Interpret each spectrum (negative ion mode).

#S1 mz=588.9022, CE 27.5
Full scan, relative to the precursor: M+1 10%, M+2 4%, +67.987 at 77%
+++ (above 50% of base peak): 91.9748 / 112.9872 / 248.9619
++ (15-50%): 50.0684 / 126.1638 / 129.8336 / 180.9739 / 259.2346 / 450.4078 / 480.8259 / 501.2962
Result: Likely inorganic or metal-containing ion. Elutes at 19.0 min.

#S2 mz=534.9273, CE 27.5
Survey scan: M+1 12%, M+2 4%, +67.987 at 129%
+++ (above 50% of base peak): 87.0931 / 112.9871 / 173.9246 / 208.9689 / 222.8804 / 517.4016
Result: Likely inorganic or metal-containing ion. Elutes at 18.7 min.

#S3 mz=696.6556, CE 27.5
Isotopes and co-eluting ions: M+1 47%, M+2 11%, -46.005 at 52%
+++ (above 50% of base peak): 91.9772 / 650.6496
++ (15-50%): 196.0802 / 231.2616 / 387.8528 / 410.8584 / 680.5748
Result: Losses from the precursor: CH2O2 to 650.6496. Best ion formula, uncertain: C43H86NO5-. Much of the strong signal is not assigned to this ion. Elutes at 18.5 min.

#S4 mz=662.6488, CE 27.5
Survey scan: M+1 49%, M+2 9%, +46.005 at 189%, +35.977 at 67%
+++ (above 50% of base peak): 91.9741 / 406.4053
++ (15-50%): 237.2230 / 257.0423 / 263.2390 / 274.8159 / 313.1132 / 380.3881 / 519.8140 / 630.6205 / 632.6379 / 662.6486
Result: Losses from the precursor: CH2O to 632.6379. C43H84NO3-; most likely C43H85NO3 as [M-H]-. No structure assigned. Likely class: Sphingolipids. This scan alone may not settle the call. Elutes at 18.4 min.

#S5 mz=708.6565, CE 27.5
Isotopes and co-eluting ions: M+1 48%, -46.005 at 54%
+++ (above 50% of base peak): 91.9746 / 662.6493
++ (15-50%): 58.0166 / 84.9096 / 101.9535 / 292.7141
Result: Losses from the precursor: CH2O2 to 662.6493. Best ion formula, uncertain: C44H86NO5-. This scan alone may not settle the call. Elutes at 18.3 min.

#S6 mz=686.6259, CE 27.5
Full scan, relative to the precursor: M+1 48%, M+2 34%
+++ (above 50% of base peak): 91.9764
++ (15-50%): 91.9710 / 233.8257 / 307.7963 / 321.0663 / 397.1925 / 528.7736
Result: Likely inorganic or metal-containing ion. Elutes at 18.4 min.

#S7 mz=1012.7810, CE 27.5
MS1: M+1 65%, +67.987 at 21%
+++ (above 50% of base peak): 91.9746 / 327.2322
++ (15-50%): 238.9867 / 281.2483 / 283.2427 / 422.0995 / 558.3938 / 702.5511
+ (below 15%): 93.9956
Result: Best ion formula, uncertain: C61H107NO8P-. This scan alone may not settle the call. Elutes at 18.3 min.
Candidates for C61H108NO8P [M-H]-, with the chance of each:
- CCC=CCC=CCC=CCC=CCC=CCC=CCCC(=O)OC(COC=CCCCCCCCCCCCCCCCC)COP(=O)(O)OCCNC(=O)CCCCCCCCCCCCCCC (0.07)
- CCC=CCC=CCC=CCC=CCC=CCC=CCCC(=O)OC(COC=CCCCCCCCCCCCCCC)COP(=O)(O)OCCNC(=O)CCCCCCCCCCCCCCCCC (0.07)
- none of these (0.86)

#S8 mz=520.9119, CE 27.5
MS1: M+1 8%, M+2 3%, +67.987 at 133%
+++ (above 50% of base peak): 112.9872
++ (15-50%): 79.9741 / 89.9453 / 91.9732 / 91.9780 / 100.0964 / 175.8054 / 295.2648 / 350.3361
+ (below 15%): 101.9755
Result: Likely inorganic or metal-containing ion. This scan alone may not settle the call. Elutes at 18.9 min.

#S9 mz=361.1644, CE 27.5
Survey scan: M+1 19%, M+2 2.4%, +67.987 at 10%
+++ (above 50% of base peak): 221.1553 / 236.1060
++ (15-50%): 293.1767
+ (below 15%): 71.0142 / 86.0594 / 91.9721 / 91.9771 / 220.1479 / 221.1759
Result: Losses from the precursor: C2H8NO4P to 220.1479. Low-mass fragments fit 71.0142 C3H3O2-. No confident formula. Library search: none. Elutes at 18.7 min.

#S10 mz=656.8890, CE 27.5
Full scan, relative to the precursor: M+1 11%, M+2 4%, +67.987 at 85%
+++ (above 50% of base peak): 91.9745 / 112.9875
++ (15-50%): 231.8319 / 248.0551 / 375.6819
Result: Likely inorganic or metal-containing ion. Elutes at 18.3 min.

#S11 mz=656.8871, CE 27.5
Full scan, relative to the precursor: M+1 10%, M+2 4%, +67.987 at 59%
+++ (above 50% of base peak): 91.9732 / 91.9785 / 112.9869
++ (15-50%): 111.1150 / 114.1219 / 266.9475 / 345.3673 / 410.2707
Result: Likely inorganic or metal-containing ion. This scan alone may not settle the call. Elutes at 18.7 min.

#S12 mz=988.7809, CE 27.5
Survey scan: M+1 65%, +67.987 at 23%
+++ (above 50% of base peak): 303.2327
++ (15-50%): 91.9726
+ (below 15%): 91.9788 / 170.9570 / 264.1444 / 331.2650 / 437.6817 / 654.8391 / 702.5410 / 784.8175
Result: C59H107NO8P-; most likely C59H108NO8P as [M-H]-. No structure assigned. Likely class: Glycerophospholipids. This scan alone may not settle the call. Elutes at 18.6 min.
Candidates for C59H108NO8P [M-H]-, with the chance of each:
- CCCCCC=CCC=CCC=CCC=CCCCC(=O)OC(COC=CCCCCCCCCCCCCCC)COP(=O)(O)OCCNC(=O)CCCCCCCCCCCCCCCCC (0.07)
- CCC=CCC=CCC=CCC=CCCCCCCC(=O)OC(COC=CCCCCCCCCCCCCCCCCCC)COP(=O)(O)OCCNC(=O)CCCCCCCCCCCCC (0.04)
- CCCCCC=CCC=CCC=CCC=CCCCC(=O)OC(COC=CCCCCCCCCCCCCCCCC)COP(=O)(O)OCCNC(=O)CCCCCCCCCCCCCCC (0.04)
- CCC=CCC=CCC=CCC=CCCCCCCC(=O)OC(COC=CCCCCCCCCCCCCCCCCCCCCCCCC)COP(=O)(O)OCCNC(=O)CCCCCCC (0.04)
- CCC=CCC=CCC=CCC=CCCCCCCC(=O)OC(COC=CCCCCCCCCCCCCCCCCCCCC)COP(=O)(O)OCCNC(=O)CCCCCCCCCCC (0.03)
- none of these (0.78)

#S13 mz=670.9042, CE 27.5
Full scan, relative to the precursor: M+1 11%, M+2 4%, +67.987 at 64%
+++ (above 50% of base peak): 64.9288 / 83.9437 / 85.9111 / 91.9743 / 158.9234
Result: Likely inorganic or metal-containing ion. Elutes at 18.7 min.

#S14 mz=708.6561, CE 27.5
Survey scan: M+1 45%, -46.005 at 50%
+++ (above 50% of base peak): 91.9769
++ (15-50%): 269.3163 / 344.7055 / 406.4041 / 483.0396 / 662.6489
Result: Losses from the precursor: CH2O2 to 662.6489. Best ion formula, uncertain: C44H86NO5-. Another ion of the same compound would help confirm this. Elutes at 18.6 min.

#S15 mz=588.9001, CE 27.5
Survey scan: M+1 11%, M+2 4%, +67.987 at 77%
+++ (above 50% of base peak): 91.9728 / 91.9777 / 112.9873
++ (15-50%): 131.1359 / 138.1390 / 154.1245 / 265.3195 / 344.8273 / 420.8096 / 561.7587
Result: Likely inorganic or metal-containing ion. Elutes at 18.6 min.

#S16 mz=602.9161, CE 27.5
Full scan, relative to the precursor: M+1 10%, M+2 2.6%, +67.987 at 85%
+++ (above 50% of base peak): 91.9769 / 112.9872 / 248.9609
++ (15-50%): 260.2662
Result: Likely inorganic or metal-containing ion. Elutes at 18.6 min.

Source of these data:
Organism or sample type: Mus musculus
MS platform: Thermo Q Exactive Orbitrap
Run details: material: blood plasma; medium: linoleic acid-enriched diet; treatment: vehicle; sample source: Plasma; diet: LA; chromatography: Reversed phase; Thermo Acclaim C30 (150 x 2.1mm,3um)
Title: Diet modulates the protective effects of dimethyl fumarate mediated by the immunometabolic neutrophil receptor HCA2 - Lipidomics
